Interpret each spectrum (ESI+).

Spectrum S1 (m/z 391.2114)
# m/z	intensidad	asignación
93.0699	10	C7H9+
107.0856	11	C8H11+
119.0854	10	C9H11+
149.0235	95	C8H5O3+
161.0962	10	C11H13O+
173.0963	100	C12H13O+
281.1547	12	C19H21O2+
299.1652	23	C19H23O3+ loss of C3H8O3
327.1607	14
391.2116	87	C22H31O6+ precursor
Annotation: C22H31O6+; most likely C22H30O6 as [M+H]+. No structure assigned. (p = 0.81). RT = 9.0 min

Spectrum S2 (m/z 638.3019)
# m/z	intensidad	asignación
87.0442	29	C4H7O2+
105.0550	4	C4H9O3+
155.0704	100	C8H11O3+
173.0813	16	C8H13O4+
191.0913	8	C8H15O5+
241.1062	11
259.1178	25	C12H19O6+
277.1288	6	C12H21O7+
345.1548	15	C16H25O8+
363.1640	5
Annotation: Likely CC(O)CC(=O)OC(C)CC(=O)OC(C)CC(=O)OC(C)CC(=O)OC(C)CC(=O)OC(C)CC(=O)OC(C)CC(=O)O (C28H44O15, [M+NH4]+). Likely class: Carboxylic acids and derivatives. (p = 0.73). RT = 8.9 min.
Structure candidates for C28H44O15 [M+NH4]+, most likely first: CC(O)CC(=O)OC(C)CC(=O)OC(C)CC(=O)OC(C)CC(=O)OC(C)CC(=O)OC(C)CC(=O)OC(C)CC(=O)O (0.73); other (0.27)

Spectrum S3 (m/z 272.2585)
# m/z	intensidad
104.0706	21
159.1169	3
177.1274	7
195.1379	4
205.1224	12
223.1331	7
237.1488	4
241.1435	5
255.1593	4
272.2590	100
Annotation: Composition C16H34NO2+; not identified further. This scan alone may not settle the call. RT = 9.1 min

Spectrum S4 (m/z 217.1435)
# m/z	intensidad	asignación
79.0544	9	C6H7+
83.0856	18	C6H11+
97.1012	77	C7H13+
107.0855	33	C8H11+
125.0961	100	C8H13O+ loss of C3H8O3
135.0804	26	C9H11O+ loss of C2H10O3
153.0910	27	C9H13O2+ loss of C2H8O2
157.1223	11	C9H17O2+ loss of C2H4O2
171.1017	20	C9H15O3+ loss of C2H6O
203.1277	51	C10H19O4+ loss of CH2
Annotation: Likely Dimethyl azelate, COC(=O)CCCCCCCC(=O)OC (C11H20O4, [M+H]+). (p = 0.71). RT = 9.4 min.
Structure candidates for C11H20O4 [M+H]+, most likely first: Dimethyl azelate, COC(=O)CCCCCCCC(=O)OC (0.71); 10-Methoxy-10-oxodecanoic acid, COC(=O)CCCCCCCCC(=O)O (0.04); other (0.25)

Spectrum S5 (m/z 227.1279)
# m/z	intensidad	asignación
93.0700	22	C7H9+
107.0856	60	C8H11+
117.0699	8	C9H9+
121.0649	9	C8H9O+
135.0805	100	C9H11O+ loss of C3H8O3
153.0911	9	C9H13O2+ loss of C3H6O2
163.0755	31	C10H11O2+ loss of C2H8O2
167.1068	38	C10H15O2+ loss of C2H4O2
181.0862	7	C10H13O3+ loss of C2H6O
195.1017	31	C11H15O3+ loss of CH4O
Annotation: Composition C12H19O4+; not identified further. This scan alone may not settle the call. (p = 0.98). RT = 9.0 min

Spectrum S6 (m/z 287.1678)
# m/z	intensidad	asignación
119.0855	11	C9H11+
121.0648	11	C8H9O+
153.0369	71	C8H9OS+
161.1326	16	C12H17+
193.1045	23	C12H17S+ loss of C3H10O3
195.1201	46	C12H19S+ loss of C3H8O3
203.1431	15	C14H19O+ loss of CH8O2S
237.1308	100	C14H21OS+ loss of CH6O2
269.1568	28	C15H25O2S+ loss of H2O
287.1648	19	C15H27O3S+ precursor
Annotation: Ion formula probably C15H27O3S+. (p = 0.59). RT = 9.4 min

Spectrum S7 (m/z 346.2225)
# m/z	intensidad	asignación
98.9842	70
109.1013	44	C8H13+
115.0754	42	C6H11O2+
133.1012	40	C10H13+
201.1275	57	C14H17O+
219.1380	100	C14H19O2+
247.1327	49	C15H19O3+ loss of C2H13NO3
251.1647	71	C15H23O3+ loss of C2H9NO3
279.1601	85	C16H23O4+ loss of CH9NO2
297.1701	46	C16H25O5+ loss of CH7NO
Annotation: Ion formula probably C17H32NO6+. (p = 0.54). RT = 9.4 min

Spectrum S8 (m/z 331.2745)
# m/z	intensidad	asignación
81.0701	15	C6H9+
95.0856	21	C7H11+
109.1012	17	C8H13+
119.0855	15	C9H11+
121.1012	15	C9H13+
163.1482	31	C12H19+
215.1794	18	C16H23+
221.1533	15
271.2422	42	C20H31+ loss of CH4N2O
331.2747	100	C21H35N2O+ precursor
Annotation: Ion formula probably C21H35N2O+. This ion alone may not settle the call. (p = 0.54). RT = 9.3 min

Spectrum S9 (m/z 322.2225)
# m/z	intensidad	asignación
89.0598	17	C4H9O2+
111.0441	33	C6H7O2+
115.0754	22	C6H11O2+
129.0547	13	C6H9O3+
143.0704	21	C7H11O3+
145.1224	19	C8H17O2+
155.0704	31	C8H11O3+
161.0811	18	C7H13O4+
163.1330	13	C8H19O3+
187.0966	100
Annotation: Composition C15H32NO6+; not identified further. (p = 1.00). RT = 9.5 min

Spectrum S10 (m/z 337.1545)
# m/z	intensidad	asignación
101.0598	100	C5H9O2+
119.0857	15	C9H11+
157.1014	15	C12H13+
227.1430	15	C16H19O+
237.1030	30	C15H13N2O+
245.1172	14	C15H17O3+ loss of C5H4N2
245.1536	18
251.1182	16	C16H15N2O+ loss of C4H6O2
305.1747	27
337.1553	44	C20H21N2O3+ precursor
Annotation: Composition C20H21N2O3+; not identified further. This scan alone may not settle the call. (p = 0.97). RT = 9.5 min

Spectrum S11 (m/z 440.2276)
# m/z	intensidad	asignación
271.1330	45
285.1494	48
313.1439	69	C19H21O4+
331.1542	60	C19H23O5+
345.1697	81	C20H25O5+ loss of C2H9NO3
359.1484	51	C20H23O6+ loss of C2H11NO2
373.1644	70	C21H25O6+ loss of CH9NO2
391.1754	100	C21H27O7+ loss of CH7NO
405.1856	70
423.1991	46
Annotation: C22H34NO8+; most likely C22H30O8 as [M+NH4]+. No structure assigned. This scan alone may not settle the call. (p = 0.93). RT = 9.2 min

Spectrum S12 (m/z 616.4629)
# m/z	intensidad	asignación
81.0701	6	C6H9+
95.0492	6	C6H7O+
97.0650	8	C6H9O+
99.0806	7	C6H11O+
109.0650	5	C7H9O+
115.0754	29	C6H11O2+
117.0911	100	C6H13O2+
119.0859	6	C9H11+
175.1329	44	C9H19O3+
233.1746	17	C12H25O4+
Annotation: [M+NH4]+ of C30H62O11; probably PPG (10), CC(O)COC(C)COC(C)COC(C)COC(C)COC(C)COC(C)COC(C)COC(C)COC(C)CO or a near isomer. (p = 0.85). RT = 9.3 min.
Structure candidates for C30H62O11 [M+NH4]+, most likely first: PPG (10), CC(O)COC(C)COC(C)COC(C)COC(C)COC(C)COC(C)COC(C)COC(C)COC(C)CO (0.21); other (0.79)

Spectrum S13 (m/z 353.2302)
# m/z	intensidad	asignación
95.0493	17	C6H7O+
107.0856	14	C8H11+
119.0856	17	C9H11+
145.1013	14	C11H13+
159.1171	14	C12H15+
173.0963	17	C12H13O+
243.1385	16
257.1531	14
275.1645	14
353.2308	100	C18H34NaO5+ precursor
Annotation: C18H34NaO5+; most likely C18H34O5 as [M+Na]+. No structure assigned. This scan alone may not settle the call. (p = 0.71). RT = 9.2 min

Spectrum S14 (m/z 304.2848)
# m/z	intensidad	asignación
83.0857	4
93.0700	3
100.0757	4
109.1013	43	C8H13+
118.0863	16
127.1118	100	C8H15O+
181.0861	4
241.1064	3
256.2636	4	C16H34NO+ loss of CH4O2
304.2849	61	C17H38NO3+ precursor
Annotation: C17H38NO3+; most likely C17H34O3 as [M+NH4]+. No structure assigned. (p = 0.83). RT = 9.2 min

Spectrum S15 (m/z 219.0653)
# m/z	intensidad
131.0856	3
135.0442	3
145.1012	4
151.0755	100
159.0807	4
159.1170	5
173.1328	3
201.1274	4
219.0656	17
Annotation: Ion formula probably C12H11O4+. (p = 0.77). RT = 8.9 min

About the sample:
Source given for the study: environmental samples
MS platform: Q Exactive
Study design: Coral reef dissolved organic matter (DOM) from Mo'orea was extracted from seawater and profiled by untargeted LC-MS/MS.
Material: seawater DOM (PPL extract)
Setting: coral reef, Mo'orea
Method: Q Exactive LC-MS/MS, PPL extract
Data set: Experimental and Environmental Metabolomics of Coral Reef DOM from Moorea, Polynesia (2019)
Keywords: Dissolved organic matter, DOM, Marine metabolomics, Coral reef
